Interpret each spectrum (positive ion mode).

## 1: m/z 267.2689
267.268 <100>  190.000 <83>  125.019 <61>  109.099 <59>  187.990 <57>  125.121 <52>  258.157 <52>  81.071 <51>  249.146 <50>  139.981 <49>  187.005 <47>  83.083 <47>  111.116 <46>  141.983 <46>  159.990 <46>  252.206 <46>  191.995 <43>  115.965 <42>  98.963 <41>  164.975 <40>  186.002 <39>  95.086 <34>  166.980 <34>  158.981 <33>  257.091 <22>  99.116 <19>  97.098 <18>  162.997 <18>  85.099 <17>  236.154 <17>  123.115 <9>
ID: The ion is C18H35O+. A better scan would help confirm this. Some main peaks are unassigned, so the spectrum may be mixed. RT 8.0 min.

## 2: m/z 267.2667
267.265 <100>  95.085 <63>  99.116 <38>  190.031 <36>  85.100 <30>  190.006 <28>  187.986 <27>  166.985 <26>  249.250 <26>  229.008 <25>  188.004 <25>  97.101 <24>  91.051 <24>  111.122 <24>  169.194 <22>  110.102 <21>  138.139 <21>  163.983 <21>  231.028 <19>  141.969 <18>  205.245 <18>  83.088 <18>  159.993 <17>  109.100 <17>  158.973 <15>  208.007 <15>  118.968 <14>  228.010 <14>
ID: The ion is C18H35O+. A better scan would help confirm this. Some main peaks are unassigned, so the spectrum may be mixed. RT 8.1 min.

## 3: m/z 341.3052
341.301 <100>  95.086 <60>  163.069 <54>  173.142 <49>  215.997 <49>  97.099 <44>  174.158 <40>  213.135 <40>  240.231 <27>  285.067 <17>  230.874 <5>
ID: Best ion formula, uncertain: C21H41O3+. Possibly formed in the source. Some main peaks are unassigned, so the spectrum may be mixed. RT 7.8 min.

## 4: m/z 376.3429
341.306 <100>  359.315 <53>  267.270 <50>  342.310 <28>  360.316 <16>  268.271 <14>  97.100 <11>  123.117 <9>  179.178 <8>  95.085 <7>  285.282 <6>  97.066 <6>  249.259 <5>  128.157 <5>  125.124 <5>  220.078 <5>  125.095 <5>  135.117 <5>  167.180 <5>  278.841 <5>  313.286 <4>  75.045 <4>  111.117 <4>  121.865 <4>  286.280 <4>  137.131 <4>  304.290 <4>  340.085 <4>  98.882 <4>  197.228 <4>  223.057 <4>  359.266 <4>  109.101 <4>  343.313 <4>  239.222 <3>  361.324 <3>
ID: Likely the lipid MG 18:0 (C21H42O4, [M+NH4]+). (p = 0.71). RT 8.1 min.
Peak assignments: 75.045 C3H7O2+ | 95.085 C7H11+ | 97.100 C7H13+ | 111.117 C8H15+ | 123.117 C9H15+ | 125.095 C8H13O+ | 135.117 C10H15+ | 167.180 C12H23+ | 249.259 C18H33+ | 267.270 C18H35O+ | 341.306 C21H41O3+ loss of H2O + NH3 | 359.315 C21H43O4+ loss of NH3

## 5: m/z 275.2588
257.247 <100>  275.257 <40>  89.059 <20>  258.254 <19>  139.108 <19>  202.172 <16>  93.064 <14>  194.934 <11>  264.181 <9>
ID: Best ion formula, uncertain: C16H35O3+. Possibly formed in the source. (p = 0.87). RT 7.9 min.
Peak assignments: 257.247 C16H33O2+ loss of H2O | 275.257 C16H35O3+ (precursor)

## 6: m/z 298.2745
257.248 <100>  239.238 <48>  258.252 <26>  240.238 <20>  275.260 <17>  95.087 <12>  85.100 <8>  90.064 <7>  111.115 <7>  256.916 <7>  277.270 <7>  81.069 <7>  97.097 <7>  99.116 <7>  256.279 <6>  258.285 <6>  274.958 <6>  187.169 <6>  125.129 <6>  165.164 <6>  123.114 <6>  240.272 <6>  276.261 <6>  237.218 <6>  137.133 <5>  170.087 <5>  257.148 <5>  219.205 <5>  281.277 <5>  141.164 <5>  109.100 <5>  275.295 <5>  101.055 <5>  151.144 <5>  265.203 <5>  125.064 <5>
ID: Best ion formula, uncertain: C18H36NO2+. A better scan would help confirm this. (p = 0.88). RT 7.9 min.
Peak assignments: 81.069 C6H9+ | 99.116 C7H15+ | 109.100 C8H13+ | 137.133 C10H17+ | 141.164 C10H21+ | 165.164 C12H21+ | 187.169 C11H23O2+ | 239.238 C16H31O+ loss of C2H5NO | 257.248 C16H33O2+ loss of C2H3N

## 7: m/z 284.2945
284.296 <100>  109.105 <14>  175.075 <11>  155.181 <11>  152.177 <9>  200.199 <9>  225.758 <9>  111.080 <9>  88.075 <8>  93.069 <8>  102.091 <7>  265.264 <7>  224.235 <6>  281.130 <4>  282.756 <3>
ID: Best ion formula, uncertain: C18H38NO+. RT 8.0 min.

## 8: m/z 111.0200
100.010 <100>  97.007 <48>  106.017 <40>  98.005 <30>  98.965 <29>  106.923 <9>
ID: Best ion formula, uncertain: C2H8O3P+. A better scan would help confirm this. Some main peaks are unassigned, so the spectrum may be mixed. RT 8.2 min.

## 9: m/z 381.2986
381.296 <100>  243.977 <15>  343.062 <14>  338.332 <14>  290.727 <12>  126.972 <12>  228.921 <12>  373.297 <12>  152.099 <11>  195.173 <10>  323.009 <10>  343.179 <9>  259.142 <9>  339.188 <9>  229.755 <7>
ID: Best ion formula, uncertain: C21H42NaO4+. Another ion of the same compound would help confirm this. RT 8.0 min.

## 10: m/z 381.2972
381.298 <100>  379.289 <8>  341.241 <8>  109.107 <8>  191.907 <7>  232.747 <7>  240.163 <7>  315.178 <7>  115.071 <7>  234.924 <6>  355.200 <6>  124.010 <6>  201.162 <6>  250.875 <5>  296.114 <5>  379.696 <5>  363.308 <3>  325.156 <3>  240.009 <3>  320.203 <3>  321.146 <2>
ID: The ion is C21H42NaO4+. Another ion of the same compound would help confirm this. RT 8.0 min.

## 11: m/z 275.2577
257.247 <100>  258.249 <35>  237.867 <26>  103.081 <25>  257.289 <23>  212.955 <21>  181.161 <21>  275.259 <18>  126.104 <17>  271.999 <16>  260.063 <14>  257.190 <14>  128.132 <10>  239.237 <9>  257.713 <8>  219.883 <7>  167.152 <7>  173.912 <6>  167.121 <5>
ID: Best ion formula, uncertain: C16H35O3+. A better scan would help confirm this. RT 7.9 min.

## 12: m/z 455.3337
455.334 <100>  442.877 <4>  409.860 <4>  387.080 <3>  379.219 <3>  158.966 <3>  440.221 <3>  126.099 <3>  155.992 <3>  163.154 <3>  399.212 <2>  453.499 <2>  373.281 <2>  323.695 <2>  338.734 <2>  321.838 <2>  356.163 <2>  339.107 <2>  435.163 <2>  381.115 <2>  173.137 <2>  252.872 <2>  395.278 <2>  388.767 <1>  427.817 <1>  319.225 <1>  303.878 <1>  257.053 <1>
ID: Best ion formula, uncertain: C24H48NaO6+. Another ion of the same compound would help confirm this. RT 7.8 min.

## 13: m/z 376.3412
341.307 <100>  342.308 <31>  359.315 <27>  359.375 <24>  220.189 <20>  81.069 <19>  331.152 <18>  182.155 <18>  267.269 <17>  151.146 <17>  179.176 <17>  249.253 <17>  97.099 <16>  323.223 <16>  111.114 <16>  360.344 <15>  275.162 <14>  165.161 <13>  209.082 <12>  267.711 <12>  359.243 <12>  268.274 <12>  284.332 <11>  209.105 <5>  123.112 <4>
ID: A weak lead: MG 18:0, C21H42O4, [M+NH4]+. RT 8.2 min.

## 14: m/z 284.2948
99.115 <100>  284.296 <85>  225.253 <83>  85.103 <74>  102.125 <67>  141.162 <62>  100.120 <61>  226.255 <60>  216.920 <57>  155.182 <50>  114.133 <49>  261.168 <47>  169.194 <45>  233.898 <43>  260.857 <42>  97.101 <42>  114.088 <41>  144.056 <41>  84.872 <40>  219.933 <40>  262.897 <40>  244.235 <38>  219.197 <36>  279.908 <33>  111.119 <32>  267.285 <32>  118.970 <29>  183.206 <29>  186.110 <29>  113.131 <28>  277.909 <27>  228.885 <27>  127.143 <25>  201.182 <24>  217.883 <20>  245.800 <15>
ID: Best ion formula, uncertain: C18H38NO+. Some main peaks are unassigned, so the spectrum may be mixed. RT 8.2 min.

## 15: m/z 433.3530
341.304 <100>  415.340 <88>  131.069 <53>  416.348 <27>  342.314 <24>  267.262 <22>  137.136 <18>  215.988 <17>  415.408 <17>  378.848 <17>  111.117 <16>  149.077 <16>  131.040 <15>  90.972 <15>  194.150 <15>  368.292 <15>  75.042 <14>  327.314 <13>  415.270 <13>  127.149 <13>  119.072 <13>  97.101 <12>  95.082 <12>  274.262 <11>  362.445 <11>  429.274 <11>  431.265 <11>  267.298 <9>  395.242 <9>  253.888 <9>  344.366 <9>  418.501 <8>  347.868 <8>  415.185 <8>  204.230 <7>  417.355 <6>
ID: Likely formula C24H48O6 ([M+H]+, ion C24H49O6+). Likely class: Glycerolipids. (p = 0.75). RT 7.8 min.
Peak assignments: 97.101 C7H13+ | 111.117 C8H15+ | 127.149 C9H19+ | 131.069 C6H11O3+ | 341.304 C21H41O3+ loss of C3H8O3 | 415.340 C24H47O5+ loss of H2O
Ranked candidates for C24H48O6 [M+H]+: 3-(2,3-Dihydroxypropoxy)-2-hydroxypropyl stearate, CCCCCCCCCCCCCCCCCC(=O)OCC(O)COCC(O)CO 38% | CC(C)CCCCCCCCCCCCCCC(=O)OCC(O)COCC(O)CO 13% | [2-(2,3-dihydroxypropoxy)-3-hydroxypropyl] octadecanoate, CCCCCCCCCCCCCCCCCC(=O)OCC(CO)OCC(O)CO 8% | CCCCCCCCCCCCCCCCCC(=O)OC(CO)COCC(O)CO 6% | not listed 35%

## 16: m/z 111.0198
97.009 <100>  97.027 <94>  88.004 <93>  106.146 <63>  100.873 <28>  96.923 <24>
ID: Best ion formula, uncertain: C2H8O3P+. A better scan would help confirm this. Some main peaks are unassigned, so the spectrum may be mixed. RT 8.2 min.

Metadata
Species named by the depositors: Homo sapiens
Mass spectrometer: maXis
Study design: Personal beauty products brought in by volunteers were analysed by LC-MS/MS to catalogue ingredients that later appear on skin. The products were sampled before the study (T0) and when volunteers returned to their normal routine (weeks 7-9). Each run is one product from one volunteer.
Method: UPLC-Q-TOF maXis positive mode
Material: personal beauty product
Dataset: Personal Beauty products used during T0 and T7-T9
